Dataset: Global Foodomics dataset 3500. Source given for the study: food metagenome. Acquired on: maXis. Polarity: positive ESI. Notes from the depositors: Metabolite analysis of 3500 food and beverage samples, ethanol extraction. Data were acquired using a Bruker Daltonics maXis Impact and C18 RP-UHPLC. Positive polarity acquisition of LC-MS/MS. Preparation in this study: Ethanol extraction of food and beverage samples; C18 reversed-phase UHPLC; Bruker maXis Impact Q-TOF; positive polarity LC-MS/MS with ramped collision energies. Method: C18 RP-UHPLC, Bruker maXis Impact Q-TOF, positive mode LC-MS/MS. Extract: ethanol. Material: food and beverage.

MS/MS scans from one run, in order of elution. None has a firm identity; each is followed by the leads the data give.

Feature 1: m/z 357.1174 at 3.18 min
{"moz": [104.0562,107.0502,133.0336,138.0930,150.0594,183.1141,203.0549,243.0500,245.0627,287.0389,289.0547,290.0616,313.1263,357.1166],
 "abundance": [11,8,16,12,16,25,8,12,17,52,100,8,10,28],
 "ann": ["","C7H7O+","","","","","C6H12NaO6+","C8H12NaO7+","","C9H12NaO9+","C9H14NaO9+","","C13H22NaO7+","precursor"]}
-> Ion C14H22NaO9+, likely [M+Na]+ of C14H22O9; structure open. (p = 0.81).
Ranked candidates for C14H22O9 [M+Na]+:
- C=CC(C)(C)OC1OC(COC(=O)CC(=O)O)C(O)C(O)C1O (in silico) 9%
- CC(C)=CCOC1OC(COC(=O)CC(=O)O)C(O)C(O)C1O (in silico) 3%
- something else 88%

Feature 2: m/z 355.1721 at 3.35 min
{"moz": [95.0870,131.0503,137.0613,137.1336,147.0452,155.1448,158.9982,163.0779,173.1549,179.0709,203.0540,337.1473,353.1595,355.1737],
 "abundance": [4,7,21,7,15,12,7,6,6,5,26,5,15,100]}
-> Fragments with one fitting formula: 155.1448 C10H19O+, 137.1336 C10H17+, 95.0870 C7H11+.

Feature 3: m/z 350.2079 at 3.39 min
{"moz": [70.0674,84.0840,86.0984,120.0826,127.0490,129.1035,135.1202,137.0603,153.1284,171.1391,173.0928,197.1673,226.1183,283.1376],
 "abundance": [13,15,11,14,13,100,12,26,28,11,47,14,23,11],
 "ann": ["","","","C8H10N+","","C6H13N2O+","","","C10H17O+","C10H19O2+","C7H13N2O3+","C11H21N2O+","",""]}
-> Ion C18H28N3O4+, likely [M+H]+ of C18H27N3O4; structure open. (p = 0.78)

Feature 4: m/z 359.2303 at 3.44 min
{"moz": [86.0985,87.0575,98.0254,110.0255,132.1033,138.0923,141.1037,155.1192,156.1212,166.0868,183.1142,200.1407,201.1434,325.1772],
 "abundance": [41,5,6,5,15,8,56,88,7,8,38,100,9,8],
 "ann": ["","","","C5H4NO2+","C6H14NO2+","C8H12NO+","C7H13N2O+","C8H15N2O+","","C9H12NO2+","C9H15N2O2+","C9H18N3O2+","",""]}
-> Tentatively Asn-Leu-Ile, CCC(C)C(NC(=O)C(CC(C)C)NC(=O)C(N)CC(N)=O)C(=O)O or a related isomer (C16H30N4O5, [M+H]+). (p = 0.52)

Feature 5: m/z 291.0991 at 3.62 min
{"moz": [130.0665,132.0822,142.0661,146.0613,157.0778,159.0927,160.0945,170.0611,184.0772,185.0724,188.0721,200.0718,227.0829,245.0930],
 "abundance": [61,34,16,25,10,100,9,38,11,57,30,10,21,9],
 "ann": ["C9H8N+","C9H10N+","C10H8N+","C9H8NO+","C10H9N2+","C10H11N2+","","C11H8NO+","C12H10NO+","C11H9N2O+","C11H10NO2+","C12H10NO2+","C13H11N2O2+","C13H13N2O3+"]}
-> Tentatively Malonyltryptophan, O=C(O)CC(=O)NC(Cc1c[nH]c2ccccc12)C(=O)O (C14H14N2O5, [M+H]+). Class: Carboxylic acids and derivatives. (p = 0.66).
Ranked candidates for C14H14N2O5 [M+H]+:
- Malonyltryptophan, O=C(O)CC(=O)NC(Cc1c[nH]c2ccccc12)C(=O)O 66%
- something else 34%

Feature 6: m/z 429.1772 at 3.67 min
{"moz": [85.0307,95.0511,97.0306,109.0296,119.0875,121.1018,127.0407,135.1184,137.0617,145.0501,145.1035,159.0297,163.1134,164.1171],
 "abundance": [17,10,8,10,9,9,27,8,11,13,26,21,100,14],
 "ann": ["","","","C6H5O2+","","C9H13+","C6H7O3+","C10H15+","","C6H9O4+","","C6H7O5+","C11H15O+",""]}
-> Ion C20H29O10+, likely [M+H]+ of C20H28O10; structure open. (p = 0.71)

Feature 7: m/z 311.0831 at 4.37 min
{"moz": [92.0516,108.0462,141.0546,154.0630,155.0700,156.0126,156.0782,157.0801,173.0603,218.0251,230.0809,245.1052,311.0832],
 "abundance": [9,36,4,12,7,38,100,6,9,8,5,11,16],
 "ann": ["","C6H6NO+","","C6H8N3O2+ (piece *Nc1cc(OC)nc(OC)n1)","","C6H6NO2S+ (piece *S(=O)(=O)c1ccc(N)cc1)","C6H10N3O2+ (piece *Nc1cc(OC)nc(OC)n1)","","","C6H8N3O4S+ (piece *S(=O)(=O)Nc1cc(OC)nc(OC)n1)","","C12H13N4O2+","precursor"]}
-> [M+H]+ of C12H14N4O4S, probably Sulfadimethoxine, COc1cc(NS(=O)(=O)c2ccc(N)cc2)nc(OC)n1. (p = 0.79).
Ranked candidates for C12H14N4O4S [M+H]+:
- Sulfadimethoxine, COc1cc(NS(=O)(=O)c2ccc(N)cc2)nc(OC)n1 79%
- sulphamoprine, COc1cc(OC)nc(NS(=O)(=O)c2ccc(N)cc2)n1 9%
- Sulfadoxine, COc1ncnc(NS(=O)(=O)c2ccc(N)cc2)c1OC 5%
- something else 7%

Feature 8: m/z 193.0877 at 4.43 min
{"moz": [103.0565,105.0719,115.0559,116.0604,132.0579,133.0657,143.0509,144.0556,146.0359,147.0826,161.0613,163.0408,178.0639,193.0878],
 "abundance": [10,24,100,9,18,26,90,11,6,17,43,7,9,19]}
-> Precursor loses CH2O2 to 147.0826. Fragments with one fitting formula: 115.0559 C9H7+.

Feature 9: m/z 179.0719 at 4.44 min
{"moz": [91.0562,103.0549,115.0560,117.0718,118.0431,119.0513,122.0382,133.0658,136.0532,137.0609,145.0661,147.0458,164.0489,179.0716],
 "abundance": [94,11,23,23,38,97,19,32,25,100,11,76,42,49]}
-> Precursor loses CH4O to 147.0458, C2H4O2 to 119.0513, CH2O2 + H2O to 115.0560. Fragments with one fitting formula: 115.0560 C9H7+, 103.0549 C8H7+.

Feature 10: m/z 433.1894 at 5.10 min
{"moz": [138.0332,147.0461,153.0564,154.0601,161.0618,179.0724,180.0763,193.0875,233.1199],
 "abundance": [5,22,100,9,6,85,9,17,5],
 "ann": ["","C9H7O2+","C8H9O3+","","C10H9O2+","C10H11O3+","","C11H13O3+","C14H17O3+"]}
-> Ion C23H29O8+, likely [M+H]+ of C23H28O8; structure open. (p = 0.88)

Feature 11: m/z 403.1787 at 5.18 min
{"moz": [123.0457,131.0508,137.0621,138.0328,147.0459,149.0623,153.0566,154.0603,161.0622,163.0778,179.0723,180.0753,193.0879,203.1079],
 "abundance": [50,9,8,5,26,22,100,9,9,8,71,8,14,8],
 "ann": ["C7H7O2+","C9H7O+","","","C9H7O2+","","C8H9O3+","","","","C10H11O3+","","C11H13O3+","C13H15O2+"]}
-> Ion C22H27O7+, likely [M+H]+ of C22H26O7; structure open. (p = 0.81).
Ranked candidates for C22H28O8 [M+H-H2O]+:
- COc1cc(CCC(CC(O)CCc2ccc(O)c(O)c2)OC(C)=O)cc(O)c1O 13%
- COc1cc(CCC(O)CC(CCc2ccc(O)c(O)c2)OC(C)=O)cc(O)c1O 8%
- something else 79%

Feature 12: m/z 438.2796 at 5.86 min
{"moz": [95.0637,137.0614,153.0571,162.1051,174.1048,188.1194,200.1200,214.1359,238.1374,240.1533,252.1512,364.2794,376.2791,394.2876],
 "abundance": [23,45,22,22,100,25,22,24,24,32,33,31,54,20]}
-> Ranked ion formulas (unconfirmed): C23H40N3O3S+, score 0.28.

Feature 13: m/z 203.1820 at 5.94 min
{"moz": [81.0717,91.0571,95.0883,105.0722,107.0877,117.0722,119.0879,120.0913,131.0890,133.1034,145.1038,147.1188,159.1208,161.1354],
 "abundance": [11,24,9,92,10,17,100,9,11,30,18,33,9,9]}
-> Fragments with one fitting formula: 147.1188 C11H15+.

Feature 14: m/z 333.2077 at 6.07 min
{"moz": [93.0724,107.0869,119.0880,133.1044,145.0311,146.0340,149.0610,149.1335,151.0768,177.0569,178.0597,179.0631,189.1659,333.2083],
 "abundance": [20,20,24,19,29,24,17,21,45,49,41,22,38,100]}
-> Best ion formula, uncertain: C20H29O4+.

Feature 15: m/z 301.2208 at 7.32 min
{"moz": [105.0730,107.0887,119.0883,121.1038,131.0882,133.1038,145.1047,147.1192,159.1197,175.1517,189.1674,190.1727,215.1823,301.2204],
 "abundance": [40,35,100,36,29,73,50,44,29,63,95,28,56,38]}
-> Not annotated.

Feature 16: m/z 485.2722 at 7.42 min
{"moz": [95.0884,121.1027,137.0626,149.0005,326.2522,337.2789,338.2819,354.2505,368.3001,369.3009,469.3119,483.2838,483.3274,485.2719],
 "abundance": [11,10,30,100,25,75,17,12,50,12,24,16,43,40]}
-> Best ion formula, uncertain: C21H37N6O7+. The call may need more than this one scan. Some main peaks are unassigned, so the spectrum may be mixed.

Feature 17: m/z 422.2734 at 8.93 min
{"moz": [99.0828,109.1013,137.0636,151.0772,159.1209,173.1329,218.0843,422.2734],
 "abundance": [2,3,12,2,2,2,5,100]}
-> Fragments with one fitting formula: 151.0772 C9H11O2+, 109.1013 C8H13+.

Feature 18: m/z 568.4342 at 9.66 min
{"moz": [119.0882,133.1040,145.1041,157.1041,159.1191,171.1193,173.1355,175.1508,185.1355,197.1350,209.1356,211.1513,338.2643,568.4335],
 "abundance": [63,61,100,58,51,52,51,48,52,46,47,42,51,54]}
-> No annotation.

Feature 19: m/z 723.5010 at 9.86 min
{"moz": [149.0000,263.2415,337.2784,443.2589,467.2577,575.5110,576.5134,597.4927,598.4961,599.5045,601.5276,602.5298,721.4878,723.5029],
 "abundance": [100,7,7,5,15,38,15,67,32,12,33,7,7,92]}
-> Best ion formula, uncertain: C41H72O8P+. A better scan would help confirm this.

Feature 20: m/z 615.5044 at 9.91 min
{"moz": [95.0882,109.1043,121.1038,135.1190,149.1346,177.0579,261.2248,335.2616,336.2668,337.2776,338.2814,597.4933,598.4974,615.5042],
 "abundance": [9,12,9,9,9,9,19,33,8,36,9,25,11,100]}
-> Fragments with one fitting formula: 149.1346 C11H17+.

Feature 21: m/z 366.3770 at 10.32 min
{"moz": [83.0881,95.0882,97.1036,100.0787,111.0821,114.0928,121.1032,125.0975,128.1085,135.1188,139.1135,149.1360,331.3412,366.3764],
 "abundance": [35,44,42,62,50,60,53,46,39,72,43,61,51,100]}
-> Precursor loses H2O + NH3 to 331.3412. Fragments with one fitting formula: 139.1135 C9H15O+, 135.1188 C10H15+, 128.1085 C7H14NO+, 125.0975 C8H13O+, 114.0928 C6H12NO+, 111.0821 C7H11O+.

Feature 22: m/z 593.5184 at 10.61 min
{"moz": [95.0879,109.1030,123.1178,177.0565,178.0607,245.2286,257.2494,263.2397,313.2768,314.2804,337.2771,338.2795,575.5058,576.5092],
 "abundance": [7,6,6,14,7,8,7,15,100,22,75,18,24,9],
 "ann": ["","C8H13+","C9H15+","C10H9O3+","","C18H29+","C16H33O2+","C18H31O+","C19H37O3+","","C21H37O3+","","C37H67O4+",""]}
-> Best ion formula, uncertain: C37H69O5+.

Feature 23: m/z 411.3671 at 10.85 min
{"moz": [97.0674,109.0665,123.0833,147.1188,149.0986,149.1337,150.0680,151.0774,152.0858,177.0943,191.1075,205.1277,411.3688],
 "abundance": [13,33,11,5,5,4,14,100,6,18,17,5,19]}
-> Fragments with one fitting formula: 151.0774 C9H11O2+, 109.0665 C7H9O+.

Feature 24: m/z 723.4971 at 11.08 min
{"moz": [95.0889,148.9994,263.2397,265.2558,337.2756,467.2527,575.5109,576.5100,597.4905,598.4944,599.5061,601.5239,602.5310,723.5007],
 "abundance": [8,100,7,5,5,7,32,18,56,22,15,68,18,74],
 "ann": ["","C2H7NaO4P+","C18H31O+","C18H33O+","","","C37H67O4+","","","","C37H68NaO4+","C37H70NaO4+","","precursor"]}
-> Ion C39H73NaO8P+, likely [M+Na]+ of C39H73O8P; structure open. (p = 0.84).
Ranked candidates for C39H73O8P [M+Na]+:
- 1-palmitoyl-2-linoleoyl-glycero-3-phosphoethanol, CCCCCC=CCC=CCCCCCCCC(=O)OC(COC(=O)CCCCCCCCCCCCCCC)COP(=O)(O)OCC 30%
- CCCCCC=CCC=CCCCCCCCC(=O)OCC(COP(=O)(O)OCC)OC(=O)CCCCCCCCCCCCCCC 10%
- CCCCCCC=CCC=CCCCCCCCC(=O)OC(COC(=O)CCCCCCCCCCCCCC)COP(=O)(O)OCC 6%
- CCCCCC=CCC=CCCCCCCCC(=O)OC(COC(=O)C(C)CCCCCCCCCCCCC)COP(=O)(O)OCC 5%
- CCCCCC=CCC=CCCCCCCCCCC(=O)OC(COC(=O)CCCCCCCCCCCCC)COP(=O)(O)OCC 3%
- something else 46%

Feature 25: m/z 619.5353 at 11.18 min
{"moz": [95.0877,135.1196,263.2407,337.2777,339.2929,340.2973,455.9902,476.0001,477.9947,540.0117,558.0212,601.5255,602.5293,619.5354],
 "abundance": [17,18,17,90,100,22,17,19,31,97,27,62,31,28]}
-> No annotation.

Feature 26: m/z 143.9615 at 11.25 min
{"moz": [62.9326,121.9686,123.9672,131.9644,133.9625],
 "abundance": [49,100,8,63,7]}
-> Likely inorganic or metal-containing ion. (p = 0.80)

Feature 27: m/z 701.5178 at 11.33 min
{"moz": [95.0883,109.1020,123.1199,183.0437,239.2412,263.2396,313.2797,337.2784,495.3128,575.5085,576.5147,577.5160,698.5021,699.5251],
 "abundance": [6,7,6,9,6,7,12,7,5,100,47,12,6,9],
 "ann": ["","C8H13+","","C5H12O5P+","","C18H31O+","","C21H37O3+","C24H48O8P+","C37H67O4+","","","",""]}
-> Tentatively CCCCCC=CCC=CCCCCCCCC(=O)OCC(COP(=O)(O)OCC)OC(=O)CCCCCCCCCCCCCCC or a related isomer (C39H73O8P, [M+H]+). Class: Glycerophospholipids. (p = 0.52).
Ranked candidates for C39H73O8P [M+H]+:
- 1-palmitoyl-2-linoleoyl-glycero-3-phosphoethanol, CCCCCC=CCC=CCCCCCCCC(=O)OC(COC(=O)CCCCCCCCCCCCCCC)COP(=O)(O)OCC 30%
- CCCCCC=CCC=CCCCCCCCC(=O)OCC(COP(=O)(O)OCC)OC(=O)CCCCCCCCCCCCCCC 14%
- CCCCCC=CCC=CCCCCCCCCCC(=O)OC(COC(=O)CCCCCCCCCCCCC)COP(=O)(O)OCC 4%
- CCCCCCCC=CCCCCCCCC(=O)OCC(COP(=O)(O)OCC)OC(=O)CCCCCCCC=CCCCCCCC 3%
- something else 49%

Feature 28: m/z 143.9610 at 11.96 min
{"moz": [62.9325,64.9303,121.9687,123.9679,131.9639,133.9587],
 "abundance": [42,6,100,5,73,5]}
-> Likely inorganic or metal-containing ion. (p = 0.80)

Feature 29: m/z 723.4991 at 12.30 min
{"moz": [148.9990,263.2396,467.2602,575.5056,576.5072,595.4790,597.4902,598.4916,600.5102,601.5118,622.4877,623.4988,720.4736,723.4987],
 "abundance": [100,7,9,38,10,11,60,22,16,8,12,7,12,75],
 "ann": ["C2H7NaO4P+","C18H31O+","","","","","","","","","","","","precursor"]}
-> Tentatively CCCCCC=CCC=CCCCCCCCC(=O)OCC(COP(=O)(O)OCC)OC(=O)CCCCCCCCCCCCCCC or a related isomer (C39H73O8P, [M+Na]+). (p = 0.52).
Ranked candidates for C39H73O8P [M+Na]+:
- 1-palmitoyl-2-linoleoyl-glycero-3-phosphoethanol, CCCCCC=CCC=CCCCCCCCC(=O)OC(COC(=O)CCCCCCCCCCCCCCC)COP(=O)(O)OCC 30%
- CCCCCC=CCC=CCCCCCCCC(=O)OCC(COP(=O)(O)OCC)OC(=O)CCCCCCCCCCCCCCC 20%
- CCCCCC=CCC=CCCCCCCCC(=O)OC(COC(=O)C(C)CCCCCCCCCCCCC)COP(=O)(O)OCC 4%
- something else 46%
